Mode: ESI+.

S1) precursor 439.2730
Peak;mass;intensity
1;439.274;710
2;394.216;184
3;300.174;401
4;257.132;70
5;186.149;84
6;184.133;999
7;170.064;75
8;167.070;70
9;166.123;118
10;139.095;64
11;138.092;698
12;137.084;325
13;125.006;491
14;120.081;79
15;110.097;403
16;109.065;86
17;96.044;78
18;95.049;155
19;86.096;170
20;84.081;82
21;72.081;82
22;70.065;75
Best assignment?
Neutral losses: C2H7N to 394.216. Fragments with one fitting formula: 166.123 C10H16NO+, 138.092 C8H12NO+, 120.081 C8H10N+, 110.097 C7H12N+, 109.065 C7H9O+, 96.044 C5H6NO+, 95.049 C6H7O+, 86.096 C5H12N+, 84.081 C5H10N+, 72.081 C4H10N+, 70.065 C4H8N+. Commonly read as 86.096 (leucine or isoleucine immonium), though other structures fit. RT 2.5 min.

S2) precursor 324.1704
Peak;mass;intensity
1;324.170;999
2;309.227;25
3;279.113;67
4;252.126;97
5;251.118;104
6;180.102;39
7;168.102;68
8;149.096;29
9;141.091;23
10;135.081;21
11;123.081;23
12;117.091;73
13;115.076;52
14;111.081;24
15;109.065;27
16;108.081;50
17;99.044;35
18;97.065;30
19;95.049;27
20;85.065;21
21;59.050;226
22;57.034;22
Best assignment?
C19H22N3O2+; most likely C19H21N3O2 as [M+H]+. No structure assigned. Likely class: Azoles. This scan alone may not settle the call. RT 3.1 min.
Structure candidates for C19H21N3O2 [M+H]+, most likely first: COc1ccc(-c2nc3ccc(C)cn3c2CC(=O)N(C)C)cc1: 17% | Cc1ccc(-c2[nH]c3cc(=O)c(C)cn3c2CC(=O)N(C)C)cc1: 4% | not listed: 79%
Fragment ions: 57.034: C3H5O+ | 59.050: C3H7O+ | 85.065: C5H9O+ | 95.049: C6H7O+ | 97.065: C6H9O+ | 99.044: C5H7O2+ | 108.081: C7H10N+ | 109.065: C7H9O+ | 111.081: C7H11O+ | 115.076: C6H11O2+ | 117.091: C6H13O2+ | 123.081: C8H11O+ | 135.081: C9H11O+ | 141.091: C8H13O2+ | 149.096: C10H13O+ | 168.102: C9H14NO2+ | 180.102: C10H14NO2+ | 251.118: C16H15N2O+ (loss of C3H7NO) | 252.126: C16H16N2O+• | 279.113: C17H15N2O2+ (loss of C2H7N) | 324.170: C19H22N3O2+ (precursor)

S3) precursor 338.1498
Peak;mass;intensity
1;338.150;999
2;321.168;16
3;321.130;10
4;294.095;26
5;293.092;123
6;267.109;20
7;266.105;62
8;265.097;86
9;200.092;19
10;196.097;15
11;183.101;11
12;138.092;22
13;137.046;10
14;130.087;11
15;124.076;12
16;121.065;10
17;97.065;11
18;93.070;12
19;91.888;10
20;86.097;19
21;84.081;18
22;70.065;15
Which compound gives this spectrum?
Tentatively Cc1ccc(-c2nc3ccc(C(=O)O)cn3c2CC(=O)N(C)C)cc1 or a related isomer (C19H19N3O3, [M+H]+). Likely class: Azoles. RT 2.5 min.
Structure candidates for C19H19N3O3 [M+H]+, most likely first: Zolpidem carboxylic acid, Cc1ccc2nc(-c3ccc(C(=O)O)cc3)c(CC(=O)N(C)C)n2c1: 30% | Cc1ccc(-c2nc3ccc(C(=O)O)cn3c2CC(=O)N(C)C)cc1: 25% | not listed: 45%
Fragment ions: 70.065: C4H8N+ | 84.081: C5H10N+ | 86.097: C5H12N+ | 93.070: C7H9+ | 97.065: C6H9O+ | 121.065: C8H9O+ | 124.076: C7H10NO+ | 130.087: C6H12NO2+ | 138.092: C8H12NO+ | 183.101: C10H15O3+ | 196.097: C10H14NO3+ | 265.097: C16H13N2O2+ (loss of C3H7NO) | 266.105: C16H14N2O2+• | 293.092: C17H13N2O3+ (loss of C2H7N) | 338.150: C19H20N3O3+ (precursor)

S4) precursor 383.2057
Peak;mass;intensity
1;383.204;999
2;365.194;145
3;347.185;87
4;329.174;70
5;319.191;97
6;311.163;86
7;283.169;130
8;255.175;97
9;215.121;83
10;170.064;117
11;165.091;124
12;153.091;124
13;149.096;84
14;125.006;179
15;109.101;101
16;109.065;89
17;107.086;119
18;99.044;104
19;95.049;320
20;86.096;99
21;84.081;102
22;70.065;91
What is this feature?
Neutral losses: 2 H2O to 347.185, 3 H2O to 329.174, CH2O2 + H2O to 319.191. Fragments with one fitting formula: 149.096 C10H13O+, 109.101 C8H13+, 109.065 C7H9O+, 107.086 C8H11+, 99.044 C5H7O2+, 95.049 C6H7O+, 86.096 C5H12N+, 84.081 C5H10N+, 70.065 C4H8N+. Commonly read as 86.096 (leucine or isoleucine immonium), 84.081 (lysine or pipecolate immonium), 70.065 (proline immonium), though other structures fit. RT 2.6 min.

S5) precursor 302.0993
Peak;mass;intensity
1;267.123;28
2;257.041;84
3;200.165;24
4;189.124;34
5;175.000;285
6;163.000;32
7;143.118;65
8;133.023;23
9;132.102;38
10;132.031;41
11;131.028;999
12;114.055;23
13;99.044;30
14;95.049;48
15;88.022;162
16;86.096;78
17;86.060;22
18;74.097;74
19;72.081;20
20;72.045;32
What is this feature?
C12H20N3O2S2+; most likely C12H19N3O2S2 as [M+H]+. No structure assigned. RT 2.3 min.
Fragment ions: 74.097: C4H12N+ | 86.096: C5H12N+ | 88.022: C3H6NS+ | 95.049: C6H7O+ | 131.028: C4H7N2OS+ | 143.118: C7H15N2O+ | 175.000: C5H7N2OS2+ | 257.041: C10H13N2O2S2+ (loss of C2H7N)

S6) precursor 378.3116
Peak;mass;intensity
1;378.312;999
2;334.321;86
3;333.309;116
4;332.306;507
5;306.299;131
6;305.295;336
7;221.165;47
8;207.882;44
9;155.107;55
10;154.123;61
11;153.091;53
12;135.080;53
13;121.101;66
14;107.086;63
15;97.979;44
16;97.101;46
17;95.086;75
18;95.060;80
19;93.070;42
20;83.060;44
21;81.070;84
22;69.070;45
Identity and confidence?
C22H40N3O2+; most likely C22H39N3O2 as [M+H]+. No structure assigned. RT 4.4 min.
Fragment ions: 69.070: C5H9+ | 81.070: C6H9+ | 83.060: C4H7N2+ | 93.070: C7H9+ | 95.060: C5H7N2+ | 95.086: C7H11+ | 97.101: C7H13+ | 107.086: C8H11+ | 121.101: C9H13+ | 135.080: C9H11O+ | 153.091: C9H13O2+ | 154.123: C9H16NO+ | 155.107: C9H15O2+ | 221.165: C13H21N2O+ | 305.295: C20H37N2+ (loss of C2H3NO2) | 332.306: C21H38N3+ (loss of CH2O2) | 334.321: C21H40N3+ (loss of CO2) | 378.312: C22H40N3O2+ (precursor)

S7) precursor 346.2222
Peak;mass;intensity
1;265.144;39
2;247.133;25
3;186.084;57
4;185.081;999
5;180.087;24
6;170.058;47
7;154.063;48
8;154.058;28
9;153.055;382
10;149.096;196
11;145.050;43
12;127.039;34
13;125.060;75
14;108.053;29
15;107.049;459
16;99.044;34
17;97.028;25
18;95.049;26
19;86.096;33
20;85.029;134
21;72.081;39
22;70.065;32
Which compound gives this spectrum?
Tentative composition C17H32NO6+. This scan alone may not settle the call. RT 2.2 min.
Fragment ions: 85.029: C4H5O2+ | 107.049: C7H7O+ | 125.060: C7H9O2+ | 145.050: C6H9O4+ | 149.096: C10H13O+ | 153.055: C8H9O3+ | 185.081: C9H13O4+

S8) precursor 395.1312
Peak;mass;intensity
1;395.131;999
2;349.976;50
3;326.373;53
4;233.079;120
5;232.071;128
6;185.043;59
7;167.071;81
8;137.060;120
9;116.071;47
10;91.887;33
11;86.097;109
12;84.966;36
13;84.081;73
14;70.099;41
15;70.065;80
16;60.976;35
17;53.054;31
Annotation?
Neutral losses: C6H10O5 to 233.079. Fragments with one fitting formula: 167.071 C9H11O3+, 137.060 C8H9O2+, 116.071 C5H10NO2+, 86.097 C5H12N+, 84.081 C5H10N+, 70.065 C4H8N+. Commonly read as 86.097 (leucine or isoleucine immonium), 84.081 (lysine or pipecolate immonium), 70.065 (proline immonium), though other structures fit. RT 2.1 min.

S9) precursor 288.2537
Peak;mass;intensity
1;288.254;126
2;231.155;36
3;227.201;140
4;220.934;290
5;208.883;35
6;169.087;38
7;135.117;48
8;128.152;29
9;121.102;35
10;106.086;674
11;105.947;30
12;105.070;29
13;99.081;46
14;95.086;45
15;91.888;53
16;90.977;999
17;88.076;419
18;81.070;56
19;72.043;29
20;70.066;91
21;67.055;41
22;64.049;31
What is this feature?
Lauryl diethanolamide, CCCCCCCCCCCC(=O)N(CCO)CCO or a close isomer (C16H33NO3, [M+H]+). RT 4.8 min.

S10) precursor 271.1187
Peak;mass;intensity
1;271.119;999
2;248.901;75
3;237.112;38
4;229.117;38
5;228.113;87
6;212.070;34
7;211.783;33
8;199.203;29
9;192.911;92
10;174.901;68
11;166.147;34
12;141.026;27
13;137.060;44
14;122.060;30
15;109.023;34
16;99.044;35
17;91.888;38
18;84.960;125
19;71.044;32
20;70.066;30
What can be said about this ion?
Neutral losses: HNCO to 228.113. Fragments with one fitting formula: 137.060 C8H9O2+, 122.060 C7H8NO+, 99.044 C5H7O2+, 70.066 C4H8N+. Commonly read as 70.066 (proline immonium), though other structures fit. RT 1.8 min.

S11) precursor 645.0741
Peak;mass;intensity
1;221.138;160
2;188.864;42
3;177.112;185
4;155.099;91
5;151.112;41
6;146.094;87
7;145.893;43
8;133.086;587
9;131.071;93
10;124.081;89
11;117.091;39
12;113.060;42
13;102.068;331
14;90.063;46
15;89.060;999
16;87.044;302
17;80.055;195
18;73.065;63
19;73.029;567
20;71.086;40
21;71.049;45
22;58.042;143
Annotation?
Fragments with one fitting formula: 133.086 C6H13O3+, 131.071 C6H11O3+, 89.060 C4H9O2+, 87.044 C4H7O2+, 73.065 C4H9O+, 73.029 C3H5O2+. Commonly read as 133.086 (polyethylene glycol unit), 89.060 (polyethylene glycol unit), though other structures fit. Formula candidates: C28H21O18+, score 0.45. RT 4.1 min.

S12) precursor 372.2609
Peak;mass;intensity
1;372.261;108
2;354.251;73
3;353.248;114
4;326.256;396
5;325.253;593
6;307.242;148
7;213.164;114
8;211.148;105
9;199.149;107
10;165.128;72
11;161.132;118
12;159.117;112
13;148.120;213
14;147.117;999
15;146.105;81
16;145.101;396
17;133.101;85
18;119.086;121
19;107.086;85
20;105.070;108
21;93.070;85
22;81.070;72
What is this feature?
Tentative composition C24H35O3+. The selected precursor is its M+1 isotope peak. RT 4.8 min.

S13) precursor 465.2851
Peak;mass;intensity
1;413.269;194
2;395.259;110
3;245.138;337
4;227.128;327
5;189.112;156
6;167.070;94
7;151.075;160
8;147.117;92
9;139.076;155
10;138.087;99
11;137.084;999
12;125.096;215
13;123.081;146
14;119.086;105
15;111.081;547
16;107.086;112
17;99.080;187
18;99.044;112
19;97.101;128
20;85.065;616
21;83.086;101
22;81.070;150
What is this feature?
Tentative composition C26H41O7+. RT 3.6 min.
Structure candidates for C26H40O7 [M+H]+, most likely first: 19-(alpha-glucopyranosyloxy)isopimara-7,15-dien-3-one, C=CC1(C)CCC2C(=CCC3C(C)(COC4OC(CO)C(O)C(O)C4O)C(=O)CCC23C)C1: 14% | not listed: 86%
Fragment ions: 81.070: C6H9+ | 83.086: C6H11+ | 85.065: C5H9O+ | 97.101: C7H13+ | 99.044: C5H7O2+ | 99.080: C6H11O+ | 107.086: C8H11+ | 111.081: C7H11O+ | 119.086: C9H11+ | 123.081: C8H11O+ | 125.096: C8H13O+ | 139.076: C8H11O2+ | 147.117: C11H15+ | 151.075: C9H11O2+ | 167.070: C9H11O3+ | 189.112: C9H17O4+ | 227.128: C12H19O4+ | 245.138: C12H21O5+

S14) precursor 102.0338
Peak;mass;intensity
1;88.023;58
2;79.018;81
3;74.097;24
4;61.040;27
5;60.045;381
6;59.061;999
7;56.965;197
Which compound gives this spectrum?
Unassigned. RT 6.1 min.

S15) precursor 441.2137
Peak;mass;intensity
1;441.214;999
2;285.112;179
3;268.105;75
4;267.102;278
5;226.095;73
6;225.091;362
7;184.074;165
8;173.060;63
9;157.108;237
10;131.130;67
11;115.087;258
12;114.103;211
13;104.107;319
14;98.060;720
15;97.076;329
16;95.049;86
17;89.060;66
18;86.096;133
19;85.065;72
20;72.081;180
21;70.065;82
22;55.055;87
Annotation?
C23H29N4O5+; most likely C23H28N4O5 as [M+H]+. No structure assigned. RT 2.8 min.
Structure candidates for C23H28N4O5 [M+H]+, most likely first: N=C(N)NCCCCNC(=O)C1c2cc(CCC(=O)O)ccc2OC1c1ccc(O)cc1 (in silico): 13% | N=C(N)NCCCCNC(=O)C1C(c2ccc(O)cc2)C(C(=O)O)C1c1ccc(O)cc1 (in silico): 3% | not listed: 84%
Fragment ions: 55.055: C4H7+ | 70.065: C4H8N+ | 72.081: C4H10N+ | 85.065: C5H9O+ | 86.096: C5H12N+ | 95.049: C6H7O+ | 97.076: C5H9N2+ | 98.060: C5H8NO+ | 104.107: C5H14NO+ | 114.103: C5H12N3+ | 115.087: C5H11N2O+ | 131.130: C5H15N4+ | 157.108: C6H13N4O+ | 173.060: C11H9O2+ | 225.091: C15H13O2+ | 267.102: C17H15O3+ | 285.112: C17H17O4+ | 441.214: C23H29N4O5+ (precursor)

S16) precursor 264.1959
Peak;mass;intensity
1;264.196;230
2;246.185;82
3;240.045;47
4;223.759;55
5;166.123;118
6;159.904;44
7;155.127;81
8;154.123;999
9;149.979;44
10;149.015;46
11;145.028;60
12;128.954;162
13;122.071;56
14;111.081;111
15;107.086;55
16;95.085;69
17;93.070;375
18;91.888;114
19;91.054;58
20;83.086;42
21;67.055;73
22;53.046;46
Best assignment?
C16H26NO2+; most likely C16H25NO2 as [M+H]+. No structure assigned. RT 4.7 min.
Fragment ions: 67.055: C5H7+ | 83.086: C6H11+ | 91.054: C7H7+ | 93.070: C7H9+ | 95.085: C7H11+ | 107.086: C8H11+ | 111.081: C7H11O+ | 154.123: C9H16NO+ | 166.123: C10H16NO+ (loss of C6H10O) | 246.185: C16H24NO+ (loss of H2O) | 264.196: C16H26NO2+ (precursor)

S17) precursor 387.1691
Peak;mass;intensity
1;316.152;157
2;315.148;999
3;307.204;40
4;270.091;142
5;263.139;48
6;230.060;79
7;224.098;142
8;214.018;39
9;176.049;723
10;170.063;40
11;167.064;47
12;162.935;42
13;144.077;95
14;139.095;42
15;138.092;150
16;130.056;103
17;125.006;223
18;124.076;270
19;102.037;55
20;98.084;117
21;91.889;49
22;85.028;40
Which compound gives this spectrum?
Fragments with one fitting formula: 144.077 C5H10N3O2+, 138.092 C8H12NO+, 124.076 C7H10NO+. RT 1.2 min.

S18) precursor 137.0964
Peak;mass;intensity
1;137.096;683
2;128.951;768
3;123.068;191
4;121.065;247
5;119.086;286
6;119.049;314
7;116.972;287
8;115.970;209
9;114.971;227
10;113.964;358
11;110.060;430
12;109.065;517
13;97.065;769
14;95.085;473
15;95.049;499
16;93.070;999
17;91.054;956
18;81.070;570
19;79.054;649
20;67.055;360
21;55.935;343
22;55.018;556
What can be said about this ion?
Neutral losses: C2H4 to 109.065, C2H2O to 95.085, C3H6 to 95.049, C2H6O to 91.054. Fragments with one fitting formula: 121.065 C8H9O+, 119.086 C9H11+, 109.065 C7H9O+, 97.065 C6H9O+, 95.085 C7H11+, 95.049 C6H7O+, 93.070 C7H9+, 91.054 C7H7+, 81.070 C6H9+, 79.054 C6H7+, 67.055 C5H7+, 55.018 C3H3O+. Commonly read as 91.054 (benzyl or tropylium), though other structures fit. RT 1.1 min.

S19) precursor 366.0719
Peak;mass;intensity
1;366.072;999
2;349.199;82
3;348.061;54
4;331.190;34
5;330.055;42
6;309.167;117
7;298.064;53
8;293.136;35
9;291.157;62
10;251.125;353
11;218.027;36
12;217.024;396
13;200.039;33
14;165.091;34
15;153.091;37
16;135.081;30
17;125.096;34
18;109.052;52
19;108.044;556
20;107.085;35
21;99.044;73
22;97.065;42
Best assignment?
Tentative composition C16H14F2N3O3S+. RT 3.2 min.
Fragment ions: 97.065: C6H9O+ | 99.044: C5H7O2+ | 107.085: C8H11+ | 108.044: C6H6NO+ | 135.081: C9H11O+ | 165.091: C10H13O2+ | 298.064: C15H12N3O2S+ (loss of CH2F2O) | 348.061: C16H12F2N3O2S+ (loss of H2O) | 366.072: C16H14F2N3O3S+ (precursor)

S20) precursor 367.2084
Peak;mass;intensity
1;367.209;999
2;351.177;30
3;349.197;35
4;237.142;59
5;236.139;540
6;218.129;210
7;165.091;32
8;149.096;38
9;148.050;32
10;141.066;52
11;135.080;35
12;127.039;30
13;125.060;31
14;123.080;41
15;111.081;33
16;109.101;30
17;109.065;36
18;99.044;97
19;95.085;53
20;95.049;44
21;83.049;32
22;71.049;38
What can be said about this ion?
Tentative composition C18H32NaO6+. RT 2.9 min.
Fragment ions: 71.049: C4H7O+ | 83.049: C5H7O+ | 95.049: C6H7O+ | 95.085: C7H11+ | 99.044: C5H7O2+ | 109.065: C7H9O+ | 109.101: C8H13+ | 111.081: C7H11O+ | 123.080: C8H11O+ | 125.060: C7H9O2+ | 127.039: C6H7O3+ | 135.080: C9H11O+ | 149.096: C10H13O+ | 165.091: C10H13O2+ | 351.177: C17H28NaO6+ (loss of CH4) | 367.209: C18H32NaO6+ (precursor)
